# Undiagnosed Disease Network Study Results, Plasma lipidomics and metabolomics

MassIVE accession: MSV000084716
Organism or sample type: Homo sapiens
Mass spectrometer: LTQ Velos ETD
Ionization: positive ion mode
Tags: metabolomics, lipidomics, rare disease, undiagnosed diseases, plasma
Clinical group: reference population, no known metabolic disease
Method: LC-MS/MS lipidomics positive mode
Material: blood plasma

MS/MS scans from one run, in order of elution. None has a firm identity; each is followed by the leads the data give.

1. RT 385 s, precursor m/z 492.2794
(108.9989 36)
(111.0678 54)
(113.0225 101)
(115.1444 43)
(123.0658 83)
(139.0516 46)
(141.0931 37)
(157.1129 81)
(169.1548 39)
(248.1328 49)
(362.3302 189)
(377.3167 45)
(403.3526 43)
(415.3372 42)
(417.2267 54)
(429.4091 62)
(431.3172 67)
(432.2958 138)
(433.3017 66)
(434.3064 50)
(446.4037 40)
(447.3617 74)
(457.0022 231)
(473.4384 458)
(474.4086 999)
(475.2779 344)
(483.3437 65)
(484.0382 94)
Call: Ion formula C23H42NO10+; adduct and structure open. This scan alone may not settle the call.

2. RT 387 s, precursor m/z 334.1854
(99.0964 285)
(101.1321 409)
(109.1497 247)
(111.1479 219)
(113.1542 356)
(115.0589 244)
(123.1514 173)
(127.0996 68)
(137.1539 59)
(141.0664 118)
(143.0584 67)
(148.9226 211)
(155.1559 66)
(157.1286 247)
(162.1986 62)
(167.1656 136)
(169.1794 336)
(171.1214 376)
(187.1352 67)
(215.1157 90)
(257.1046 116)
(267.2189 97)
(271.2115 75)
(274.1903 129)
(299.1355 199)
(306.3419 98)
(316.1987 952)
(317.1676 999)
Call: Ion formula C15H28NO7+; adduct and structure open. This scan alone may not settle the call. Some main peaks are unassigned, so the spectrum may be mixed.

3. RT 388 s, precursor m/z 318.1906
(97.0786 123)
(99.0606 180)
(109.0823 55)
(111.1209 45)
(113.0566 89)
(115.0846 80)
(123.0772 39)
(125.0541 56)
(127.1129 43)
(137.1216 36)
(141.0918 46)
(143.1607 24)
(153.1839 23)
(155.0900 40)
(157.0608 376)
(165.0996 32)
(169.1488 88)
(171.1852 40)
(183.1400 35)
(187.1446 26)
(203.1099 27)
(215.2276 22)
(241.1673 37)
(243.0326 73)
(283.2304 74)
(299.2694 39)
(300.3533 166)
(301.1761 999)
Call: Ion formula C15H28NO6+; adduct and structure open. This scan alone may not settle the call. Some main peaks are unassigned, so the spectrum may be mixed.

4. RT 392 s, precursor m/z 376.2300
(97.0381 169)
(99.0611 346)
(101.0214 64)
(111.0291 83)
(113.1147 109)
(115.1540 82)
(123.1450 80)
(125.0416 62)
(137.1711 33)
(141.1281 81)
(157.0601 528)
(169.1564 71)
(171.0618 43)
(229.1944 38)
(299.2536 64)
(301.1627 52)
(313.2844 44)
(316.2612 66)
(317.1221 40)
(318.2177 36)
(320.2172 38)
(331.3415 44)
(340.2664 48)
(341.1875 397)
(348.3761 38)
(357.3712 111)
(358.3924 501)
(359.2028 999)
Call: Losses from the precursor: NH3 to 359.2028. By mass alone: 157.0601 C6H9N2O3+.

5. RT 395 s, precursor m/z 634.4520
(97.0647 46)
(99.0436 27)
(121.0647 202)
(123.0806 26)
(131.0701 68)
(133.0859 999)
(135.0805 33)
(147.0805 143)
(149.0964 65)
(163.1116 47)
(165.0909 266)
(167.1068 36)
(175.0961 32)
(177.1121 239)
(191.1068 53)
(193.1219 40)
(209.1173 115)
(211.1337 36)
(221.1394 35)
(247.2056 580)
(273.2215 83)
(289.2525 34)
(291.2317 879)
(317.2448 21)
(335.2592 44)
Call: [M+NH4]+ of C33H60O10; best candidate, uncertain: Nonoxynol-9, CCCCCCCCCc1ccc(OCCOCCOCCOCCOCCOCCOCCOCCOCCO)cc1.
Peak assignments: 97.0647 C6H9O+; 121.0647 C8H9O+; 131.0701 C6H11O3+; 133.0859 C6H13O3+; 147.0805 C10H11O+; 149.0964 C10H13O+; 163.1116 C11H15O+; 165.0909 C10H13O2+; 177.1121 C8H17O4+; 191.1068 C12H15O2+; 193.1219 C12H17O2+; 209.1173 C12H17O3+; 247.2056 C17H27O+; 273.2215 C19H29O+; 291.2317 C19H31O2+
Candidates for C33H60O10 [M+NH4]+, with the chance of each: Nonoxynol-9, CCCCCCCCCc1ccc(OCCOCCOCCOCCOCCOCCOCCOCCOCCO)cc1 0.52; CCC(C)CCC(CC)c1ccc(OCCOCCOCCOCCOCCOCCOCCOCCOCCO)cc1 0.07; CCC(C)CC(C)(CC)c1ccc(OCCOCCOCCOCCOCCOCCOCCOCCOCCO)cc1 0.06; CCCCCCC(C)(C)c1ccc(OCCOCCOCCOCCOCCOCCOCCOCCOCCO)cc1 0.05; other 0.30

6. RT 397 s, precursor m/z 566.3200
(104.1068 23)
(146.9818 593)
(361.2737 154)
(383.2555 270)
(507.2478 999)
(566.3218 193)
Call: Likely the lipid LPC 20:4 (C28H50NO7P, [M+Na]+).
Peak assignments: 146.9818 C2H5NaO4P+; 361.2737 C23H37O3+; 507.2478 C25H41NaO7P+; 566.3218 C28H50NNaO7P+ (precursor)

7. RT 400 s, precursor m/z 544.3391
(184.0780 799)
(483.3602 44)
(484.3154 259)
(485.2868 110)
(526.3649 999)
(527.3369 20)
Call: Ion formula C28H51NO7P+; adduct and structure open. This scan alone may not settle the call. Some main peaks are unassigned, so the spectrum may be mixed.

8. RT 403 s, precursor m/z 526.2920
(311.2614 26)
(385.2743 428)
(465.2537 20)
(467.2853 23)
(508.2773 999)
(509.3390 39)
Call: Tentative composition C30H36N7O2+. This scan alone may not settle the call.

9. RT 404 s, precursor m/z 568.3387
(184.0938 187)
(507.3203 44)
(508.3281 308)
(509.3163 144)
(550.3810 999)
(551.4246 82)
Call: Ion formula C30H51NO7P+; adduct and structure open. This scan alone may not settle the call. Some main peaks are unassigned, so the spectrum may be mixed.

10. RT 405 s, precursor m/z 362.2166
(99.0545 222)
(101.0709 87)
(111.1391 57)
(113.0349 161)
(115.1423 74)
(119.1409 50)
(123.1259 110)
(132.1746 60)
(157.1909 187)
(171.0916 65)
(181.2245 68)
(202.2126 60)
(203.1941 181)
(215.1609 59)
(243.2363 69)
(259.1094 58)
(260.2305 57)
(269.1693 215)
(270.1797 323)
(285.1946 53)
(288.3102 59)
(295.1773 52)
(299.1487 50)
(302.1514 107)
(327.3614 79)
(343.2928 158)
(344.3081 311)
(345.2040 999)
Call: Ion formula C17H32NO7+; adduct and structure open. This scan alone may not settle the call. Some main peaks are unassigned, so the spectrum may be mixed.

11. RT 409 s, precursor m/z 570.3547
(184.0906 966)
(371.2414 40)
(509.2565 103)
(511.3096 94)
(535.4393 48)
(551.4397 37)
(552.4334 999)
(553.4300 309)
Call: Tentative composition C30H53NO7P+. This scan alone may not settle the call. Some main peaks are unassigned, so the spectrum may be mixed.

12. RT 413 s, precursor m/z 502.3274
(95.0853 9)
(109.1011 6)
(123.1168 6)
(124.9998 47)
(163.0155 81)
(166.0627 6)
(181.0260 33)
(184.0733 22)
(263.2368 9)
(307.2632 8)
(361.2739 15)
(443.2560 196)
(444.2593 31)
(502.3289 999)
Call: Likely the lipid LPC O-18:4 (C26H48NO6P, [M+H]+).
Peak assignments: 95.0853 C7H11+; 124.9998 C2H6O4P+; 163.0155 C5H8O4P+; 181.0260 C5H10O5P+; 184.0733 C5H15NO4P+; 263.2368 C18H31O+; 361.2739 C23H37O3+; 443.2560 C23H40O6P+; 502.3289 C26H49NO6P+ (precursor)

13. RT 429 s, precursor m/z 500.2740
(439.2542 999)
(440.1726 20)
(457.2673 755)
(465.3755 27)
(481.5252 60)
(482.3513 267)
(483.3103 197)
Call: Ion formula C23H44NNaO7P+; adduct and structure open. This scan alone may not settle the call.

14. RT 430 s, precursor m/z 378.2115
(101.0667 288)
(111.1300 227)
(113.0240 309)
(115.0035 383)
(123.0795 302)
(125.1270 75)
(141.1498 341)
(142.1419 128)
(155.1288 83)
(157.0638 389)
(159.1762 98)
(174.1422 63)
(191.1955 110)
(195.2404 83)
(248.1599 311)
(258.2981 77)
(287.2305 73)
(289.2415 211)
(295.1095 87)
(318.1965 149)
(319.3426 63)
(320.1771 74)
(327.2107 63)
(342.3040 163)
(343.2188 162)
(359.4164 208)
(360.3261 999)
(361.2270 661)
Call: Tentative composition C17H32NO8+. This scan alone may not settle the call.

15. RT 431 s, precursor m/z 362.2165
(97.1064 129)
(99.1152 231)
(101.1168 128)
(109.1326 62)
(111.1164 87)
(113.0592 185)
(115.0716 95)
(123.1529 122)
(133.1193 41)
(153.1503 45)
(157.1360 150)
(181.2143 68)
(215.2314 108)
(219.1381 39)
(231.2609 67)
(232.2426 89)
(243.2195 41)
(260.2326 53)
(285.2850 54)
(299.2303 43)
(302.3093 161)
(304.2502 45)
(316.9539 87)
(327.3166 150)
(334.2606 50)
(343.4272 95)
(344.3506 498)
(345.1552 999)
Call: Ion formula C17H32NO7+; adduct and structure open. This scan alone may not settle the call. Some main peaks are unassigned, so the spectrum may be mixed.

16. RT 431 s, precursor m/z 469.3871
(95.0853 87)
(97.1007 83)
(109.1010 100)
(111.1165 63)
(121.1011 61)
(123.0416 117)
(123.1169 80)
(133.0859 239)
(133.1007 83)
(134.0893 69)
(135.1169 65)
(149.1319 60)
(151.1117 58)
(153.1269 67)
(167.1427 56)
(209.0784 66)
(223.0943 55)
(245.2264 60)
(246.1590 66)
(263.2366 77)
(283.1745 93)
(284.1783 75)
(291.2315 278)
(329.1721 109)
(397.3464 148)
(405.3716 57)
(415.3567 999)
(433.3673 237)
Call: Tentative composition C28H53O5+.
Peak assignments: 95.0853 C7H11+; 97.1007 C7H13+; 109.1010 C8H13+; 111.1165 C8H15+; 121.1011 C9H13+; 123.1169 C9H15+; 133.1007 C10H13+; 135.1169 C10H15+; 149.1319 C11H17+; 151.1117 C10H15O+; 153.1269 C10H17O+; 167.1427 C11H19O+; 245.2264 C18H29+; 263.2366 C18H31O+; 397.3464 C28H45O+; 405.3716 C27H49O2+; 415.3567 C28H47O2+; 433.3673 C28H49O3+

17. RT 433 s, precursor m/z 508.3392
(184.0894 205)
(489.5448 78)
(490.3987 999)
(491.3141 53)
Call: Tentative composition C25H51NO7P+. This scan alone may not settle the call. Some main peaks are unassigned, so the spectrum may be mixed.

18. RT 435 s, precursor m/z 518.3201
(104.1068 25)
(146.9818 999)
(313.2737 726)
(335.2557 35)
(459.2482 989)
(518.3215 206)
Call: A weak lead: LPC 16:0, C24H50NO7P, [M+Na]+.
Peak assignments: 146.9818 C2H5NaO4P+; 313.2737 C19H37O3+; 459.2482 C21H41NaO7P+; 518.3215 C24H50NNaO7P+ (precursor)

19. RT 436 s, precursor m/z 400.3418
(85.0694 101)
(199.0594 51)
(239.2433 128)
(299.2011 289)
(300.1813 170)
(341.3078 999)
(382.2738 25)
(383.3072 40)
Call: Ion formula C23H46NO4+; adduct and structure open. This scan alone may not settle the call.
